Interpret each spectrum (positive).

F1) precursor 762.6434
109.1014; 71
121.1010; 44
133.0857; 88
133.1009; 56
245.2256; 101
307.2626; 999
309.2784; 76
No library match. No formula scored well. By mass alone: 133.1009 C10H13+, 133.0857 C6H13O3+, 109.1014 C8H13+. Retention 8.4 min.

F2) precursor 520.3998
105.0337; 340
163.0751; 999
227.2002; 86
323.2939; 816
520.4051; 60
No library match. No formula scored well. Retention 8.3 min.

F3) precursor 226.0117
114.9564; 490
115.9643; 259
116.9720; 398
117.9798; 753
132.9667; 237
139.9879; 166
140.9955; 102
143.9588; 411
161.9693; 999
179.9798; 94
Likely inorganic or metal-containing ion. (p = 0.80). Retention 8.4 min.

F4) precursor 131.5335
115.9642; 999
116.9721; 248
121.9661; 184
Likely inorganic or metal-containing ion. (p = 0.80). Retention 8.3 min.

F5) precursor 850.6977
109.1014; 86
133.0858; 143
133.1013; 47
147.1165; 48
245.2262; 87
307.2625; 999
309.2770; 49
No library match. No formula scored well. By mass alone: 133.0858 C6H13O3+, 109.1014 C8H13+. Retention 8.3 min.

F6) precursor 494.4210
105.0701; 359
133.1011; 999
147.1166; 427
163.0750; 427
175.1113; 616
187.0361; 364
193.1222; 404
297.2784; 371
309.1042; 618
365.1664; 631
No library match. No formula scored well. By mass alone: 147.1166 C11H15+, 133.1011 C10H13+, 105.0701 C8H9+. Retention 8.3 min.

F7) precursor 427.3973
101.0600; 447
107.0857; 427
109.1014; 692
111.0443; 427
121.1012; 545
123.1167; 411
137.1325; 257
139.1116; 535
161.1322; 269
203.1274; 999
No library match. No formula scored well. By mass alone: 161.1322 C12H17+, 139.1116 C9H15O+, 137.1325 C10H17+, 123.1167 C9H15+, 111.0443 C6H7O2+, 109.1014 C8H13+, 107.0857 C8H11+, 101.0600 C5H9O2+. Retention 8.3 min.

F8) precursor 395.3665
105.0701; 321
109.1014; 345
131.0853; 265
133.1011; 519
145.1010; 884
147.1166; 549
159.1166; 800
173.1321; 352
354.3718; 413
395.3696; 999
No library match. No formula scored well. By mass alone: 173.1321 C13H17+, 159.1166 C12H15+, 147.1166 C11H15+, 145.1010 C11H13+, 133.1011 C10H13+, 131.0853 C10H11+, 109.1014 C8H13+, 105.0701 C8H9+. Retention 8.3 min.

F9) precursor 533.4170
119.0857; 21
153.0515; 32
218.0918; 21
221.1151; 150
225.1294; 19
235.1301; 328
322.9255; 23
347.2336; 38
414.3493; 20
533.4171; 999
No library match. No formula scored well. By mass alone: 119.0857 C9H11+. Retention 8.4 min.

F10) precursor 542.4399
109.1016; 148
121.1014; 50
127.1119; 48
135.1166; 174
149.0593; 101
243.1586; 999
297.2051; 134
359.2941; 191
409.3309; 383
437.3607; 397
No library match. No formula scored well. By mass alone: 135.1166 C10H15+, 109.1016 C8H13+. Retention 8.5 min.

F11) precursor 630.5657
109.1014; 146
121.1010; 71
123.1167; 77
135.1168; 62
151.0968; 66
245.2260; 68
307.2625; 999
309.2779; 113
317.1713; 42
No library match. No formula scored well. By mass alone: 135.1168 C10H15+, 123.1167 C9H15+, 109.1014 C8H13+. Retention 8.4 min.

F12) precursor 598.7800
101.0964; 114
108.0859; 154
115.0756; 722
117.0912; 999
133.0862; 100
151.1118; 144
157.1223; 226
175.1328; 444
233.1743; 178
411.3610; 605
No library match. No formula scored well. By mass alone: 157.1223 C9H17O2+, 151.1118 C10H15O+, 133.0862 C6H13O3+, 117.0912 C6H13O2+, 115.0756 C6H11O2+, 101.0964 C6H13O+. Retention 8.3 min.

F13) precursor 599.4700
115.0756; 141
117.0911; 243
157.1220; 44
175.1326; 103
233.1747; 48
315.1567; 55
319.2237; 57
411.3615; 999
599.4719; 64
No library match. No formula scored well. By mass alone: 117.0911 C6H13O2+, 115.0756 C6H11O2+. Retention 8.3 min.

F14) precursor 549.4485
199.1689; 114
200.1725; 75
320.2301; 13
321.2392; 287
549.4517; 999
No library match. No formula scored well. Retention 8.3 min.

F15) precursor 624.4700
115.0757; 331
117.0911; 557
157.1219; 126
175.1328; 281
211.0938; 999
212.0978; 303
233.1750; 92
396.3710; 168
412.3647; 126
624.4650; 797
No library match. No formula scored well. By mass alone: 157.1219 C9H17O2+, 117.0911 C6H13O2+, 115.0757 C6H11O2+. Retention 8.4 min.

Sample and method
Listed for the study as a whole: Homo sapiens, Felis catus
Instrument: qExactive
Extract: 70% methanol swab extract
Method: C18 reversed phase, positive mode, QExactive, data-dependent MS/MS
Study: Fermentation Festival Samples GNPS
